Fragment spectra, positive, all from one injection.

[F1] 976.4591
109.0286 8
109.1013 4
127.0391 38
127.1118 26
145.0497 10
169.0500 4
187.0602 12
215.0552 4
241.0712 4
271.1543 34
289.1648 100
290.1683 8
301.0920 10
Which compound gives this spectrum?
Small ions: 145.0497 C6H9O4+, 127.1118 C8H15O+, 127.0391 C6H7O3+, 109.0286 C6H5O2+. No confident formula. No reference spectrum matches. RT = 6.0 min

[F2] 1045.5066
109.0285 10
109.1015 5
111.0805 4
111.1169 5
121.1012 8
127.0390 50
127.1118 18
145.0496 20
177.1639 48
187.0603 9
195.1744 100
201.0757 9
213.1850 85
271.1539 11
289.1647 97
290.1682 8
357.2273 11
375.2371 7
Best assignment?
Small ions: 145.0496 C6H9O4+, 127.1118 C8H15O+, 127.0390 C6H7O3+, 121.1012 C9H13+, 111.1169 C8H15+, 109.0285 C6H5O2+. No confident formula. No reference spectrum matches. RT = 6.6 min

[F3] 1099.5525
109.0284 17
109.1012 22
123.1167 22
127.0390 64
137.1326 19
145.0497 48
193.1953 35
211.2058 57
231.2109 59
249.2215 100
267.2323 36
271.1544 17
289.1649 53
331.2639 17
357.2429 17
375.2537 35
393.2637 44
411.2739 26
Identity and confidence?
Best ion formula, uncertain: C51H87O25+. Confidence 0.72. RT = 7.3 min.
Peak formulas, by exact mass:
109.0284 C6H5O2+
109.1012 C8H13+
123.1167 C9H15+
127.0390 C6H7O3+
137.1326 C10H17+
145.0497 C6H9O4+
193.1953 C14H25+
211.2058 C14H27O+
231.2109 C17H27+
249.2215 C17H29O+
267.2323 C17H31O2+
271.1544 C14H23O5+
289.1649 C14H25O6+
331.2639 C22H35O2+
357.2429 C23H33O3+
375.2537 C23H35O4+
393.2637 C23H37O5+
411.2739 C23H39O6+

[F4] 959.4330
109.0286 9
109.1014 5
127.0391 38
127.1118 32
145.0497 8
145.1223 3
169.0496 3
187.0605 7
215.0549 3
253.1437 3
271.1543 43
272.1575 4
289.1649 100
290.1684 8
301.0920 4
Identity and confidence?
Small ions: 145.0497 C6H9O4+, 127.1118 C8H15O+, 127.0391 C6H7O3+, 109.0286 C6H5O2+. No confident formula. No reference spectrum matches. RT = 6.0 min

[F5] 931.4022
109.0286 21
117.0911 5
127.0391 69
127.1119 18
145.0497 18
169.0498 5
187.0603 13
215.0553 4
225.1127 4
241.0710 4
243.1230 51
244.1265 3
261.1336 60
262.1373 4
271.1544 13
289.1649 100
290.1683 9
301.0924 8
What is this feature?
Small ions: 169.0498 C8H9O4+, 145.0497 C6H9O4+, 127.1119 C8H15O+, 127.0391 C6H7O3+, 109.0286 C6H5O2+. No confident formula. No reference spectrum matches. RT = 5.2 min

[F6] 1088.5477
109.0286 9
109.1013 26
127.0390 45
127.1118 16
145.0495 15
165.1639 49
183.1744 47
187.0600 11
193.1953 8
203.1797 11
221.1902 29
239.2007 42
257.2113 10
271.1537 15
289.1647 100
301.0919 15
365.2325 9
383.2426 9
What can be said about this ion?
Small ions: 165.1639 C12H21+, 127.1118 C8H15O+, 127.0390 C6H7O3+, 109.1013 C8H13+, 109.0286 C6H5O2+. No confident formula. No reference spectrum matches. RT = 6.9 min

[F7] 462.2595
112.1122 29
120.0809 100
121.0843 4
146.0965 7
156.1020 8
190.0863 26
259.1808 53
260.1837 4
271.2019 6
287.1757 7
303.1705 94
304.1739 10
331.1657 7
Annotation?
C24H36N3O6+; most likely C24H35N3O6 as [M+H]+. No structure assigned. Class: Carboxylic acids and derivatives. Confidence 0.87. RT = 5.0 min.
Peak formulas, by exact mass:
112.1122 C7H14N+
146.0965 C10H12N+
156.1020 C8H14NO2+
190.0863 C11H12NO2+
259.1808 C16H23N2O+
271.2019 C14H27N2O3+ loss of C10H9NO3
287.1757 C17H23N2O2+ loss of C7H13NO4
303.1705 C17H23N2O3+ loss of C7H13NO3
331.1657 C18H23N2O4+ loss of C6H13NO2

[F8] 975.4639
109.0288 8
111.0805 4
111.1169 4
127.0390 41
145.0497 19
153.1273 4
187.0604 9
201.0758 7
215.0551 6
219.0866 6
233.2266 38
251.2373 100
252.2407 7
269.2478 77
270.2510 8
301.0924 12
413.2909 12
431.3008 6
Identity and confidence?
Small ions: 145.0497 C6H9O4+, 127.0390 C6H7O3+, 109.0288 C6H5O2+. No confident formula. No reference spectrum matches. RT = 6.7 min

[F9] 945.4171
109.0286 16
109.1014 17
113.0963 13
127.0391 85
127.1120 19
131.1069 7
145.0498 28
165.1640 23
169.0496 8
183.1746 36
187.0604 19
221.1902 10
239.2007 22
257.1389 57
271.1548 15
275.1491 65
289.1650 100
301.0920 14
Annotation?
Small ions: 165.1640 C12H21+, 145.0498 C6H9O4+, 131.1069 C7H15O2+, 127.1120 C8H15O+, 127.0391 C6H7O3+, 113.0963 C7H13O+, 109.1014 C8H13+, 109.0286 C6H5O2+. No confident formula. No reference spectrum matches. RT = 5.5 min

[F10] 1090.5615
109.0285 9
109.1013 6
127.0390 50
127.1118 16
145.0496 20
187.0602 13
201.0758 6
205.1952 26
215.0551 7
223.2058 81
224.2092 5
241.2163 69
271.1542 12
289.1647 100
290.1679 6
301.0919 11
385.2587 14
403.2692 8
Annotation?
Small ions: 145.0496 C6H9O4+, 127.1118 C8H15O+, 127.0390 C6H7O3+, 109.1013 C8H13+, 109.0285 C6H5O2+. No confident formula. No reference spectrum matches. RT = 7.1 min

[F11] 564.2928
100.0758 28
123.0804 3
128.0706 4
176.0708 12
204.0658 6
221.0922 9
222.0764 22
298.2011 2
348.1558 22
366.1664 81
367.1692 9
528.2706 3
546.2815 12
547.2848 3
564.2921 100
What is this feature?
Losses from the precursor: H2O to 546.2815. Ranked ion formulas (unconfirmed): C28H42N3O9+, score 0.81; C29H46N3O4S2+, score 0.11. If right, neutral C28H41N3O9, [M+H]+. Under C28H42N3O9+: peaks explained: 546.2815 C28H40N3O8+, 366.1664 C17H24N3O6+, 348.1558 C17H22N3O5+, 222.0764 C11H12NO4+, 221.0922 C11H13N2O3+, 204.0658 C11H10NO3+, 176.0708 C10H10NO2+, 128.0706 C6H10NO2+, 100.0758 C5H10NO+. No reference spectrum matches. RT = 5.9 min

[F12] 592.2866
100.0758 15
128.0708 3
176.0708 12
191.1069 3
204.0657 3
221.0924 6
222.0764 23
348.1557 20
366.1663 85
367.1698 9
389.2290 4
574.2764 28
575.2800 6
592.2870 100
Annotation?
Losses from the precursor: H2O to 574.2764. Ranked ion formulas (unconfirmed): C29H42N3O10+, score 0.71. If right, neutral C29H41N3O10, [M+H]+. Under C29H42N3O10+: main product ions: 574.2764 C29H40N3O9+, 389.2290 C18H33N2O7+, 366.1663 C17H24N3O6+, 348.1557 C17H22N3O5+, 222.0764 C11H12NO4+, 221.0924 C11H13N2O3+, 176.0708 C10H10NO2+, 100.0758 C5H10NO+. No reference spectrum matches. RT = 5.4 min

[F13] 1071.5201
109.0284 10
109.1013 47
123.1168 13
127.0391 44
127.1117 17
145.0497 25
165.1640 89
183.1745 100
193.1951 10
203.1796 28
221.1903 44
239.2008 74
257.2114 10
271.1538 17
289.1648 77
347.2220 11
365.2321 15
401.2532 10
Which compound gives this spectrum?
Small ions: 165.1640 C12H21+, 145.0497 C6H9O4+, 127.1117 C8H15O+, 127.0391 C6H7O3+, 123.1168 C9H15+, 109.1013 C8H13+, 109.0284 C6H5O2+. No confident formula. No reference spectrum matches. RT = 6.9 min

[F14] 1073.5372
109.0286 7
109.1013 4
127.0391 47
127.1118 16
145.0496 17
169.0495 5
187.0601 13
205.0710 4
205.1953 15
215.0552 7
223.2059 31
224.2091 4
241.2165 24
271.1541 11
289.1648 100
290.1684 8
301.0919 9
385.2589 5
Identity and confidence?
Small ions: 145.0496 C6H9O4+, 127.1118 C8H15O+, 127.0391 C6H7O3+, 109.0286 C6H5O2+. No confident formula. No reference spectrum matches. RT = 7.2 min

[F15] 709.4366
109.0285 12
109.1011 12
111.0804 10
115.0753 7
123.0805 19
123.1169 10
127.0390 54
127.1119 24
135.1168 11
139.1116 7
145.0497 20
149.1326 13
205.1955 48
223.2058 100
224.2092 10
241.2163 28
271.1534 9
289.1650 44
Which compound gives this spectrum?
Small ions: 149.1326 C11H17+, 145.0497 C6H9O4+, 139.1116 C9H15O+, 135.1168 C10H15+, 127.1119 C8H15O+, 127.0390 C6H7O3+, 123.1169 C9H15+, 123.0805 C8H11O+, 115.0753 C6H11O2+, 111.0804 C7H11O+, 109.1011 C8H13+, 109.0285 C6H5O2+. No confident formula. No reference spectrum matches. RT = 7.2 min

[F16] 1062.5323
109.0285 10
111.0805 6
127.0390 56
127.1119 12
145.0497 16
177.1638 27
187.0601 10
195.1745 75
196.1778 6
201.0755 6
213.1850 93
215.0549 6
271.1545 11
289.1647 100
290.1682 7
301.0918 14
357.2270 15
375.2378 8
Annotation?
Small ions: 145.0497 C6H9O4+, 127.1119 C8H15O+, 127.0390 C6H7O3+, 111.0805 C7H11O+, 109.0285 C6H5O2+. No confident formula. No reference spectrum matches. RT = 6.6 min

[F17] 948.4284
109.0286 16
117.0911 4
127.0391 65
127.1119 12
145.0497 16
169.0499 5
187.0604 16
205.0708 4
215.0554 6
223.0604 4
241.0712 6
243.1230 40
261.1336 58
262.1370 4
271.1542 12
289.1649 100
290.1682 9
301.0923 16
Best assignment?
Small ions: 145.0497 C6H9O4+, 127.1119 C8H15O+, 127.0391 C6H7O3+, 109.0286 C6H5O2+. No confident formula. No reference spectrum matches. RT = 5.2 min

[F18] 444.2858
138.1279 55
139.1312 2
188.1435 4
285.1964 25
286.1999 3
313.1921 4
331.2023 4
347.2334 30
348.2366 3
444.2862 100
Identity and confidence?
Best ion formula, uncertain: C25H38N3O4+. Confidence 0.80. RT = 5.4 min.
Peak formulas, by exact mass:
138.1279 C9H16N+
188.1435 C13H18N+
285.1964 C18H25N2O+ loss of C7H13NO3
313.1921 C19H25N2O2+ loss of C6H13NO2
331.2023 C19H27N2O3+ loss of C6H11NO
347.2334 C20H31N2O3+ loss of C5H7NO
444.2862 C25H38N3O4+ precursor

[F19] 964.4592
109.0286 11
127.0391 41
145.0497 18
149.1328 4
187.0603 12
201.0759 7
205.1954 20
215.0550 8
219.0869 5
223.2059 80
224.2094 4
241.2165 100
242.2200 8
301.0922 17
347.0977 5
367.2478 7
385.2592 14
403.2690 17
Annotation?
Small ions: 145.0497 C6H9O4+, 127.0391 C6H7O3+, 109.0286 C6H5O2+. No confident formula. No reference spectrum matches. RT = 5.9 min

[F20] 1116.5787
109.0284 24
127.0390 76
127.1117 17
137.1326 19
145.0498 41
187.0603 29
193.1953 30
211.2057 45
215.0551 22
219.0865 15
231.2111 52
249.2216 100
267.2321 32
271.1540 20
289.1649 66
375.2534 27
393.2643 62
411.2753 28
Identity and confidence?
Best ion formula, uncertain: C51H90NO25+. Another ion of the same compound would help confirm this. Confidence 0.70. RT = 7.3 min.
Peak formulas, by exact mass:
109.0284 C6H5O2+
127.0390 C6H7O3+
127.1117 C8H15O+
137.1326 C10H17+
145.0498 C6H9O4+
187.0603 C8H11O5+
193.1953 C14H25+
211.2057 C14H27O+
215.0551 C9H11O6+
219.0865 C9H15O6+
231.2111 C17H27+
249.2216 C17H29O+
267.2321 C17H31O2+
271.1540 C14H23O5+
289.1649 C14H25O6+
375.2534 C23H35O4+
393.2643 C23H37O5+
411.2753 C23H39O6+

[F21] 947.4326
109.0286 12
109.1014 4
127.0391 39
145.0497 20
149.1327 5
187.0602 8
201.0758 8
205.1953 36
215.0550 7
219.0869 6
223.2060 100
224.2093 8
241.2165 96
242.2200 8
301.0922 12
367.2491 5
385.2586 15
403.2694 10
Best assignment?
Small ions: 149.1327 C11H17+, 145.0497 C6H9O4+, 127.0391 C6H7O3+, 109.0286 C6H5O2+. No confident formula. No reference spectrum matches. RT = 5.9 min

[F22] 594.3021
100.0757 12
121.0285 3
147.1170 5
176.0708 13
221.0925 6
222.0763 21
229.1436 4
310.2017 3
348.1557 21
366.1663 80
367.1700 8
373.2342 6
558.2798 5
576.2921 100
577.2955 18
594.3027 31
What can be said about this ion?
Losses from the precursor: H2O to 576.2921. Ranked ion formulas (unconfirmed): C29H44N3O10+, score 0.69. If right, neutral C29H43N3O10, [M+H]+. Under C29H44N3O10+: fragments: 576.2921 C29H42N3O9+, 558.2798 C29H40N3O8+, 373.2342 C18H33N2O6+, 366.1663 C17H24N3O6+, 348.1557 C17H22N3O5+, 229.1436 C12H21O4+, 222.0763 C11H12NO4+, 221.0925 C11H13N2O3+, 176.0708 C10H10NO2+, 147.1170 C11H15+, 100.0757 C5H10NO+. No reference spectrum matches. RT = 5.1 min

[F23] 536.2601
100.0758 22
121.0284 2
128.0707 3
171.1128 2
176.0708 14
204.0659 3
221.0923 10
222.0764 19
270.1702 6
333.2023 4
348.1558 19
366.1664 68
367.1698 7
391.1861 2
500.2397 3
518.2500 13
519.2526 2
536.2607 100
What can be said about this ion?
Best ion formula, uncertain: C26H38N3O9+. Confidence 0.56. RT = 5.2 min.
Peak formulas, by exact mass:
100.0758 C5H10NO+
128.0707 C6H10NO2+
176.0708 C10H10NO2+
204.0659 C11H10NO3+
221.0923 C11H13N2O3+
222.0764 C11H12NO4+
270.1702 C14H24NO4+
333.2023 C15H29N2O6+
348.1558 C17H22N3O5+ loss of C9H16O4
366.1664 C17H24N3O6+ loss of C9H14O3
500.2397 C26H34N3O7+ loss of 2 H2O
518.2500 C26H36N3O8+ loss of H2O
536.2607 C26H38N3O9+ precursor

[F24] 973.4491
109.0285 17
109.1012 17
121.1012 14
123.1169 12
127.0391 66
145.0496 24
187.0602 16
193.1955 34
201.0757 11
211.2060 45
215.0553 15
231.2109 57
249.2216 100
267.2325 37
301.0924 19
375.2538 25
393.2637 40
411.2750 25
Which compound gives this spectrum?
Small ions: 127.0391 C6H7O3+, 123.1169 C9H15+, 121.1012 C9H13+, 109.1012 C8H13+, 109.0285 C6H5O2+. No confident formula. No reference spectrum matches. RT = 6.2 min

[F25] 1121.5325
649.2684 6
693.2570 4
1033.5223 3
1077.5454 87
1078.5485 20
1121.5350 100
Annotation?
Best ion formula, uncertain: C51H86NaO25+. Another ion of the same compound would help confirm this. Confidence 0.69. RT = 7.3 min.
Peak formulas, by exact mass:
693.2570 C28H46NaO18+
1077.5454 C50H86NaO23+ loss of CO2
1121.5350 C51H86NaO25+ precursor

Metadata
Species: Mycobacterium sp. YR708
Instrument: Q Exactive
Sample metadata: material: culture supernatant; strain: Mycobacterium sp. YR708; method: C18 reverse phase, positive mode, Q Exactive; extract: methanol-water (1:1); medium: R2A
Dataset: Populus trees 153 microbial isolates
